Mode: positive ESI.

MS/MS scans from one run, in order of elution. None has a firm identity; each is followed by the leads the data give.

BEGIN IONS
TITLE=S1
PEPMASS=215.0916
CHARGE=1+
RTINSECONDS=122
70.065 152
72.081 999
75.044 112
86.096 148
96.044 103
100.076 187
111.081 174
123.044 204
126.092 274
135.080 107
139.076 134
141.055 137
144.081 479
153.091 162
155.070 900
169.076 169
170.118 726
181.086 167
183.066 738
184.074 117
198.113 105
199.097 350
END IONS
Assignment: Precursor loses CH4O to 183.066, C2H4O2 to 155.070. Fragments with one fitting formula: 155.070 C8H11O3+, 144.081 C10H10N+, 141.055 C7H9O3+, 139.076 C8H11O2+, 135.080 C9H11O+, 123.044 C7H7O2+, 111.081 C7H11O+, 96.044 C5H6NO+, 75.044 C3H7O2+, 72.081 C4H10N+, 70.065 C4H8N+. Formula: undetermined. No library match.

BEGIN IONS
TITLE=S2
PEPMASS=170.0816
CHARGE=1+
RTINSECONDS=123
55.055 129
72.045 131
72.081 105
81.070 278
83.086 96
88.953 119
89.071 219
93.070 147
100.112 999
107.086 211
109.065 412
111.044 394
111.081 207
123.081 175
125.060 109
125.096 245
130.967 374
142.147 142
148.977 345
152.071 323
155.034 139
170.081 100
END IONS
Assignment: Ion formula probably C8H12NO3+.

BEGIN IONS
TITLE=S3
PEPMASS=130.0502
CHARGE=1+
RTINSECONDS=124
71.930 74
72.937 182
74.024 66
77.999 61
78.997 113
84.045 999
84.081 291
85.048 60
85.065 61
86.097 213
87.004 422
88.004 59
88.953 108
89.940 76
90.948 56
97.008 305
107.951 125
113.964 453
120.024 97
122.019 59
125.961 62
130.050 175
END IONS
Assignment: Ion C5H8NO3+, likely [M+H]+ of C5H7NO3; structure open. Much of the strong signal is not assigned to this ion.

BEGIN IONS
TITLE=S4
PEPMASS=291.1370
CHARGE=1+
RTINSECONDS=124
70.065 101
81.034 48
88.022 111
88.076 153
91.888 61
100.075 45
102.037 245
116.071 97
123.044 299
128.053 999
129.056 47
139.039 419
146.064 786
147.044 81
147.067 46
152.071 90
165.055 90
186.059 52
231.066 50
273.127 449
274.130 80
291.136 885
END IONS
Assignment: Precursor loses H2O to 273.127. Candidate ion formulas, none certain: C12H23N2O4S+ 0.85. The first would be C12H22N2O4S as [M+H]+. Under C12H23N2O4S+: fragment formulas: 273.127 C12H21N2O3S+, 186.059 C8H12NO2S+, 165.055 C9H9O3+, 152.071 C8H10NO2+, 147.044 C9H7O2+, 146.064 C6H12NOS+, 139.039 C7H7O3+, 128.053 C6H10NS+, 123.044 C7H7O2+, 116.071 C5H10NO2+, 102.037 C4H8NS+, 100.075 C5H10NO+, 88.076 C4H10NO+, 88.022 C3H6NS+, 81.034 C5H5O+, 70.065 C4H8N+. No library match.

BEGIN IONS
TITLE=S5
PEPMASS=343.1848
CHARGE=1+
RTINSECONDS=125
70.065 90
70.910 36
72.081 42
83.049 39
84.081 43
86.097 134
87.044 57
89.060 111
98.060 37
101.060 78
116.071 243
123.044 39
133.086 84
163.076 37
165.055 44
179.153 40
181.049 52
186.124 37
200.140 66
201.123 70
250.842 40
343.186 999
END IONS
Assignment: Fragments with one fitting formula: 133.086 C6H13O3+, 123.044 C7H7O2+, 116.071 C5H10NO2+, 101.060 C5H9O2+, 98.060 C5H8NO+, 89.060 C4H9O2+, 87.044 C4H7O2+, 86.097 C5H12N+, 84.081 C5H10N+, 83.049 C5H7O+, 72.081 C4H10N+, 70.065 C4H8N+. Formula: undetermined. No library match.

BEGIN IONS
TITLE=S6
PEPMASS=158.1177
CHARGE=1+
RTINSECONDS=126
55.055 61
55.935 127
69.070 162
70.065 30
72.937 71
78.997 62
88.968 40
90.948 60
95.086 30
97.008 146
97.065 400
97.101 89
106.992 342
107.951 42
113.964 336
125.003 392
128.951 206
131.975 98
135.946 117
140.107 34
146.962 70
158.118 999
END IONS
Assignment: Composition C8H16NO2+; not identified further. Much of the strong signal is not assigned to this ion.

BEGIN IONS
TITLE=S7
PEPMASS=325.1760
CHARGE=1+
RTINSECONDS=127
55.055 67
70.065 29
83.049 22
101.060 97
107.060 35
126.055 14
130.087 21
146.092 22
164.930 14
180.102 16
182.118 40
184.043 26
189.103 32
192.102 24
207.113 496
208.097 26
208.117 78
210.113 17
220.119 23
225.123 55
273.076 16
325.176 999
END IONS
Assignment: Ion formula probably C16H25N2O5+. This scan alone may not settle the call.
Fragment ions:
  m/z 55.055 C4H7+
  m/z 70.065 C4H8N+
  m/z 83.049 C5H7O+
  m/z 101.060 C5H9O2+
  m/z 107.060 C6H7N2+
  m/z 130.087 C6H12NO2+ (C10H13NO3 lost)
  m/z 182.118 C10H16NO2+ (C6H9NO3 lost)
  m/z 189.103 C11H13N2O+ (C5H12O4 lost)
  m/z 192.102 C11H14NO2+ (C5H11NO3 lost)
  m/z 207.113 C11H15N2O2+ (C5H10O3 lost)
  m/z 208.097 C11H14NO3+ (C5H11NO2 lost)
  m/z 220.119 C9H18NO5+ (C7H7N lost)
  m/z 225.123 C11H17N2O3+ (C5H8O2 lost)
  m/z 325.176 precursor

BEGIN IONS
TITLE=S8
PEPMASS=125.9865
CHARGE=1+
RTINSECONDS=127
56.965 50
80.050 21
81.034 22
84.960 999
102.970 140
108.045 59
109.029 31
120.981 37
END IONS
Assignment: Likely calcium adduct ion: CaC3H4NO2+.
